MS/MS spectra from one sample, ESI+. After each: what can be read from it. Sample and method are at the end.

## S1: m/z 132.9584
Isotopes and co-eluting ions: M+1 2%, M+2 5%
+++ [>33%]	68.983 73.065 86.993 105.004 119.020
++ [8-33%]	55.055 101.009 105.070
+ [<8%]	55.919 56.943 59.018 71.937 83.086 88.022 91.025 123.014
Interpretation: No confident formula. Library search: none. Elutes at 510 s. Energy setting: 35.

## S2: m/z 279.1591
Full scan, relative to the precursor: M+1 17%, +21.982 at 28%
+++ [>33%]	149.024 [C8H5O3+]
++ [8-33%]	57.070 [C4H9+]
+ [<8%]	59.049 121.029 201.047 219.058
Interpretation: Likely Dibutyl phthalate, CCCCOC(=O)c1ccccc1C(=O)OCCCC or a close isomer (C16H22O4, [M+H]+). Likely class: Benzene and substituted derivatives. Elutes at 511 s. Energy setting: 35.
Ranked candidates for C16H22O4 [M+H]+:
- Dibutyl phthalate, CCCCOC(=O)c1ccccc1C(=O)OCCCC, p=82%
- Diisobutyl phthalate, CC(C)COC(=O)c1ccccc1C(=O)OCC(C)C, p=6%
- other, p=12%

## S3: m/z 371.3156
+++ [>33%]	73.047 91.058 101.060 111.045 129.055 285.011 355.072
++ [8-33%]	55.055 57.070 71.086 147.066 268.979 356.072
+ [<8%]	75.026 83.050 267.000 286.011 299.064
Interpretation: Ion formula C22H43O4+; adduct and structure open. Some main peaks are unassigned, so the spectrum may be mixed. The spectrum may be mixed. Elutes at 509 s. Energy setting: 35.

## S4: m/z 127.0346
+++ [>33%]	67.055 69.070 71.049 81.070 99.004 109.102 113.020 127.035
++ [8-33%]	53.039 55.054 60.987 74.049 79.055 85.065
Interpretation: Precursor loses C2H4 to 99.004. By mass alone: 67.055 C5H7+, 53.039 C4H5+. No confident formula. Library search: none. Elutes at 509 s. Energy setting: 35.

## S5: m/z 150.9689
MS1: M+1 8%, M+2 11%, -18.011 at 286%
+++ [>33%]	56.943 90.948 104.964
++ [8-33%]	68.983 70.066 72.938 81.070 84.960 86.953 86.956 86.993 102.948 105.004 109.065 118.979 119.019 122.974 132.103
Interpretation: Reads as inorganic or metal-containing ion. Elutes at 512 s. Energy setting: 35.

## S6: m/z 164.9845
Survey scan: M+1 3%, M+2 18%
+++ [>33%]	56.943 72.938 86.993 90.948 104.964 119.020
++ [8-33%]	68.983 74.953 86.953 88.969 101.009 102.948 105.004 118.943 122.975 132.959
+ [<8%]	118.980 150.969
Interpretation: Reads as inorganic or metal-containing ion. Elutes at 510 s. Energy setting: 35.

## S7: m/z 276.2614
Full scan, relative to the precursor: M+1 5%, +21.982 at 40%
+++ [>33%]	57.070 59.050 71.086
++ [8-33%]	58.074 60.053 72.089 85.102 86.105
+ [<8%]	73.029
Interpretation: Ion C16H35O3+, likely [M+H]+ of C16H34O3; structure open. The selected precursor is its M+1 isotope peak. Elutes at 512 s. Energy setting: 35.

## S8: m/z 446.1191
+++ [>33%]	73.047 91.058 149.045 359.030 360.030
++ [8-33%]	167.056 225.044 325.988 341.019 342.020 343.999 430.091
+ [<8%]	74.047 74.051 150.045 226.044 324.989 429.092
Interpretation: Reads as siloxane background ion. Elutes at 511 s. Energy setting: 35.

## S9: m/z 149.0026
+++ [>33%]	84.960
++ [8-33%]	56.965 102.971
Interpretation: Probably not a sample metabolite as such: calcium adduct ion, CaC5H5N2O+. The spectrum may be mixed. Elutes at 513 s. Energy setting: 35.

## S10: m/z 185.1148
+++ [>33%]	88.953 185.115 [C8H18NaO3+ (precursor)]
++ [8-33%]	55.055 [C4H7+] 57.070 [C4H9+] 67.055 [C5H7+] 69.034 [C4H5O+] 69.070 [C5H9+] 71.050 [C4H7O+] 79.055 [C6H7+] 81.070 [C6H9+] 83.086 [C6H11+] 93.070 [C7H9+] 95.086 [C7H11+] 97.065 [C6H9O+] 107.086 [C8H11+] 109.101 [C8H13+] 125.060 153.128
Interpretation: Ion formula probably C8H18NaO3+. The spectrum may be mixed. Elutes at 510 s. Energy setting: 35.

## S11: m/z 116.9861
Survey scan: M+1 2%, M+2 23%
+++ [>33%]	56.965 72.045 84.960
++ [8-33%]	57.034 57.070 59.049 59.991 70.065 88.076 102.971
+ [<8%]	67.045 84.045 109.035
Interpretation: Reads as inorganic or metal-containing ion. A better scan would help confirm this. Elutes at 510 s. Energy setting: 35.

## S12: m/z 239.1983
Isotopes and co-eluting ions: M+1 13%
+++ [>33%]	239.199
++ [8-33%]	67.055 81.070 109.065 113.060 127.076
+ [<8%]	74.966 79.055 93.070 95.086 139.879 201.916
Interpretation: Candidate ion formulas, none certain: C13H28NaO2+, score 0.25. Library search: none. Elutes at 510 s. Energy setting: 35.

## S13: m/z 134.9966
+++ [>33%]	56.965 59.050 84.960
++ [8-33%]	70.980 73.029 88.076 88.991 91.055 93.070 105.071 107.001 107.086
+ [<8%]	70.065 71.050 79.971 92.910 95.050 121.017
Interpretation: Reads as metal adduct ion. The spectrum may be mixed. Elutes at 510 s. Energy setting: 35.

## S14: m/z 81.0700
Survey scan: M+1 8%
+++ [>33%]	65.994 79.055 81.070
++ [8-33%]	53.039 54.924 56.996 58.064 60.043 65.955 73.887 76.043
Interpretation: Ion formula C6H9+; adduct and structure open. A better scan would help confirm this. Elutes at 510 s. Energy setting: 35.

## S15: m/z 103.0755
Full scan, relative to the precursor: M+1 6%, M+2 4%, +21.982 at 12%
+++ [>33%]	71.049 [C4H7O+] 103.076 [C5H11O2+ (precursor)]
++ [8-33%]	90.046
Interpretation: Ion C5H11O2+, likely [M+H]+ of C5H10O2; structure open. A better scan would help confirm this. Elutes at 512 s. Energy setting: 35.
Ranked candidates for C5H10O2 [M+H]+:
- Methyl butyrate, CCCC(=O)OC, p=29%
- 2-methoxy-3-methyloxetane, COC1OCC1C, p=3%
- 2-methoxy-2-methyloxetane, COC1(C)CCO1, p=3%
- other, p=65%

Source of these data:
Source: Vibrio cholerae
Instrument: Thermo Fusion Orbitrap
Genotype: wild type
Material: bacterial cells
Method: rp pos
Strain: N16961 background
This injection: sample source: Bacterial origin
Project: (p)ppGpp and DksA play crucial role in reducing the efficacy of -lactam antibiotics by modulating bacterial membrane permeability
